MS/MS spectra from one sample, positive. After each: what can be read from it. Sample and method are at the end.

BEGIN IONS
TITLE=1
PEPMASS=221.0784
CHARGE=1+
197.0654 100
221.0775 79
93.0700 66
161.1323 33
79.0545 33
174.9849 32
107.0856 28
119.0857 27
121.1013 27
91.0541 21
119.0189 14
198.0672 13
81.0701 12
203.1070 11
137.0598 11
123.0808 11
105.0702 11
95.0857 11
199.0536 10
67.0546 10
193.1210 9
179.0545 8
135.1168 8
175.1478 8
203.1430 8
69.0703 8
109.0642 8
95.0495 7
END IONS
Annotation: Low-mass fragments fit 123.0808 C8H11O+, 119.0857 C9H11+, 107.0856 C8H11+, 105.0702 C8H9+, 95.0857 C7H11+, 95.0495 C6H7O+, 93.0700 C7H9+, 91.0541 C7H7+, 81.0701 C6H9+, 79.0545 C6H7+, 69.0703 C5H9+, 67.0546 C5H7+. tR 170 s.

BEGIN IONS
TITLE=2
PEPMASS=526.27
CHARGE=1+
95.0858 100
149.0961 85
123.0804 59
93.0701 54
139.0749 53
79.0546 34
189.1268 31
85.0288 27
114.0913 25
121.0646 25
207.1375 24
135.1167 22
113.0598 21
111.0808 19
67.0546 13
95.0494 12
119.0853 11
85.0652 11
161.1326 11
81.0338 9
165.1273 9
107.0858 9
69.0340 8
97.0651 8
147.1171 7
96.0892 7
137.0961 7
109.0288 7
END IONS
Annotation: Low-mass fragments fit 161.1326 C12H17+, 149.0961 C10H13O+, 119.0853 C9H11+, 114.0913 C6H12NO+, 113.0598 C6H9O2+, 111.0808 C7H11O+, 109.0288 C6H5O2+, 107.0858 C8H11+, 97.0651 C6H9O+, 95.0858 C7H11+, 95.0494 C6H7O+, 93.0701 C7H9+, 85.0652 C5H9O+, 85.0288 C4H5O2+, 81.0338 C5H5O+, 79.0546 C6H7+, 69.0340 C4H5O+, 67.0546 C5H7+. tR 171 s.

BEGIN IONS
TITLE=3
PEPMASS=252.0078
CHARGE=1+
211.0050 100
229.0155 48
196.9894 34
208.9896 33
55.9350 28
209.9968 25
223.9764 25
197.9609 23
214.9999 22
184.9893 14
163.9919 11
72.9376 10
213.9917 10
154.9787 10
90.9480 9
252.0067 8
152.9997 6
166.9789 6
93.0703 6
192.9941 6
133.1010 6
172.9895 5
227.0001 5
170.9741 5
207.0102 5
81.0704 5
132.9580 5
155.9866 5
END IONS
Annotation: Probably not a sample metabolite as such: iron adduct ion, FeC10H12O4+. Estimated probability 0.92. tR 171 s.

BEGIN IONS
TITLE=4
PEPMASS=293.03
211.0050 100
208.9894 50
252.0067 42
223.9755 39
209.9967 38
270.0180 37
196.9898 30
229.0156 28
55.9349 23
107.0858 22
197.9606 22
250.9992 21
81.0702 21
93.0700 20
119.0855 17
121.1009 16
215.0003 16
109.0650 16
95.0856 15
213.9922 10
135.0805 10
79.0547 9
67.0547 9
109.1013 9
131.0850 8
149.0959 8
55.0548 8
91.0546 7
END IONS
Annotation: Probably not a sample metabolite as such: iron adduct ion, FeC8H14N4O3Na+. Estimated probability 0.60. tR 171 s.

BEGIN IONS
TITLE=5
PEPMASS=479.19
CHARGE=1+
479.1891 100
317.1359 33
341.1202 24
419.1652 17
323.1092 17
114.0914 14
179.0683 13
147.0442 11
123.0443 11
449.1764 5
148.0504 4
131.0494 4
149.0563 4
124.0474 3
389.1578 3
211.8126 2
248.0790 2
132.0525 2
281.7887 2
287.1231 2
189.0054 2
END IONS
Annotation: Low-mass fragments fit 123.0443 C7H7O2+, 114.0914 C6H12NO+. tR 172 s.

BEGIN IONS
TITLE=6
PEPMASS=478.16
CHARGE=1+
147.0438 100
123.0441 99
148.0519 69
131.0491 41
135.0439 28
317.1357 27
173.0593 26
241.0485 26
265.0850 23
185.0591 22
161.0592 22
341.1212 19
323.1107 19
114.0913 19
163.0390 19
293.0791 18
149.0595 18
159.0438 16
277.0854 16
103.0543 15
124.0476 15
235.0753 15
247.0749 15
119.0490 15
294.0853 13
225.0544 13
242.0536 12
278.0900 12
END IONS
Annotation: Low-mass fragments fit 123.0441 C7H7O2+, 103.0543 C8H7+. tR 172 s.

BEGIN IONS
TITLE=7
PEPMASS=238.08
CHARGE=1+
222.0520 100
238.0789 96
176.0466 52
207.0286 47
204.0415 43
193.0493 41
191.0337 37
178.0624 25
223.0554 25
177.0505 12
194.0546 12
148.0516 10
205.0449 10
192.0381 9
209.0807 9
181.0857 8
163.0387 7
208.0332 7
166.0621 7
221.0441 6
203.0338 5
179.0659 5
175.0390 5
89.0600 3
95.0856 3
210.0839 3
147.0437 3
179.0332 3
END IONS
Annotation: Ion formula probably C12H13O5+. The selected precursor is its M+1 isotope peak. Estimated probability 0.72. tR 175 s.

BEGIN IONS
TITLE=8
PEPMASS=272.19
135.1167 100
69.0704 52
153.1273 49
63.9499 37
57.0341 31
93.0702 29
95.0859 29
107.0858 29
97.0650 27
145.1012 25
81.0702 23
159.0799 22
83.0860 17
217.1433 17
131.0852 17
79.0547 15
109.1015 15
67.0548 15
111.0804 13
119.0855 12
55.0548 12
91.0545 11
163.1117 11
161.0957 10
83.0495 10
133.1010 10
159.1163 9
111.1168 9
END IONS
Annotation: Low-mass fragments fit 111.1168 C8H15+, 109.1015 C8H13+, 107.0858 C8H11+, 95.0859 C7H11+, 93.0702 C7H9+, 83.0860 C6H11+, 81.0702 C6H9+, 79.0547 C6H7+, 69.0704 C5H9+, 67.0548 C5H7+, 57.0341 C3H5O+, 55.0548 C4H7+. tR 182 s.

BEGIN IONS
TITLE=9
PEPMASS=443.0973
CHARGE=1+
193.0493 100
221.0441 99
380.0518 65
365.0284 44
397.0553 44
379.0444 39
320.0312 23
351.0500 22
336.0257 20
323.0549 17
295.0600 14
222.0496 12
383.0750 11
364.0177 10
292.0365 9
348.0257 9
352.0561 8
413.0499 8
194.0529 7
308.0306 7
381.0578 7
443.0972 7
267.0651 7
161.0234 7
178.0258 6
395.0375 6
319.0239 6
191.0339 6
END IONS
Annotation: Unknown. tR 182 s.

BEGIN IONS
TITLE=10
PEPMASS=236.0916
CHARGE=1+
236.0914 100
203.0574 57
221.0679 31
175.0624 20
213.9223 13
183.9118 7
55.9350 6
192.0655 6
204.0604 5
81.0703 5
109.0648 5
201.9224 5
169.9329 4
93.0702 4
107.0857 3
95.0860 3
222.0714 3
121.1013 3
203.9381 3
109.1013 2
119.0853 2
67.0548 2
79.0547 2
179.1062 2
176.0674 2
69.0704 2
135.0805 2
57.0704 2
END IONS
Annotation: Low-mass fragments fit 109.0648 C7H9O+, 107.0857 C8H11+, 95.0860 C7H11+, 93.0702 C7H9+, 81.0703 C6H9+. tR 183 s.

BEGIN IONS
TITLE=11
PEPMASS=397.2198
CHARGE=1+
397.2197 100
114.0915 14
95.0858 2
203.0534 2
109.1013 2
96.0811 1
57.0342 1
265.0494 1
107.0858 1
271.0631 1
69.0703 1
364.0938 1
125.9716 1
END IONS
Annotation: Low-mass fragments fit 114.0915 C6H12NO+, 109.1013 C8H13+, 107.0858 C8H11+, 96.0811 C6H10N+, 95.0858 C7H11+, 69.0703 C5H9+, 57.0342 C3H5O+. tR 184 s.

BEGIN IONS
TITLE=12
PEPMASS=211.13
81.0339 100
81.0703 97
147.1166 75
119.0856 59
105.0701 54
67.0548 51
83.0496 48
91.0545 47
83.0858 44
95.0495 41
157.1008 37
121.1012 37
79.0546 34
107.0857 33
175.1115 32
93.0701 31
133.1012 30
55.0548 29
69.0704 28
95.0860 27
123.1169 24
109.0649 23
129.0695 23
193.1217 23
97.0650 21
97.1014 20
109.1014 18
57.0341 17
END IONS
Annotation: Low-mass fragments fit 97.1014 C7H13+, 83.0858 C6H11+, 69.0704 C5H9+, 57.0341 C3H5O+, 55.0548 C4H7+. tR 190 s.

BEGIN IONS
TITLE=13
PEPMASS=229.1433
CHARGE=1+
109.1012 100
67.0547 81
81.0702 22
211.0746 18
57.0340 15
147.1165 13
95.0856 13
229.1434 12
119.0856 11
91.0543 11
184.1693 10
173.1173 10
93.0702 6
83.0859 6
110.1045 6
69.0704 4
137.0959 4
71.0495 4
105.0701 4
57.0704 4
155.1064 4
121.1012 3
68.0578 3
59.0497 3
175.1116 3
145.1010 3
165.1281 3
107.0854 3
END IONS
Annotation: Low-mass fragments fit 109.1012 C8H13+, 95.0856 C7H11+, 93.0702 C7H9+, 83.0859 C6H11+, 81.0702 C6H9+, 67.0547 C5H7+, 57.0340 C3H5O+. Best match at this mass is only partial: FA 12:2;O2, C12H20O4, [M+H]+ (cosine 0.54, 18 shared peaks). tR 191 s.

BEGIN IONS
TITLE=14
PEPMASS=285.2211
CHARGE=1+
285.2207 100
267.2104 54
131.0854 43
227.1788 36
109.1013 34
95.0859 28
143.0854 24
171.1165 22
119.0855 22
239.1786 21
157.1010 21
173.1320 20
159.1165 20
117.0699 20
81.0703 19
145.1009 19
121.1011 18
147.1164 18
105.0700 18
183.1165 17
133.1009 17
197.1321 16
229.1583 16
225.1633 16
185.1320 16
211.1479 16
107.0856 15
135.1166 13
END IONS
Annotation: Low-mass fragments fit 171.1165 C13H15+, 159.1165 C12H15+, 157.1010 C12H13+, 143.0854 C11H11+, 131.0854 C10H11+, 119.0855 C9H11+, 117.0699 C9H9+, 109.1013 C8H13+, 107.0856 C8H11+, 105.0700 C8H9+, 95.0859 C7H11+, 81.0703 C6H9+. tR 192 s.

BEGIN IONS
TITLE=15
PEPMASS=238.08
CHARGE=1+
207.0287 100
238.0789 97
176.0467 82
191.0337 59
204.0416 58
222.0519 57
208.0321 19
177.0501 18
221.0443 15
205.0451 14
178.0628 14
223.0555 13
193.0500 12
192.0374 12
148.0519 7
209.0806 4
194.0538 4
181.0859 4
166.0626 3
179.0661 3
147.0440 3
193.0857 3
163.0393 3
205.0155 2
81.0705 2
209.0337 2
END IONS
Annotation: Ion formula probably C12H13O5+. The selected precursor is its M+1 isotope peak. Estimated probability 0.67. tR 200 s.

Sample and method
Organism: Euphorbiaceae
Instrument: Q-Exactive Plus
Preparation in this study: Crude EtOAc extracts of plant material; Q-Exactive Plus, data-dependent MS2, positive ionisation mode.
Extract: ethyl acetate
Setting: New Caledonia
Method: Q-Exactive Plus, ddMS2, positive mode
Material: plant crude extract
Study: New Caledonian Euphorbiaceae part1
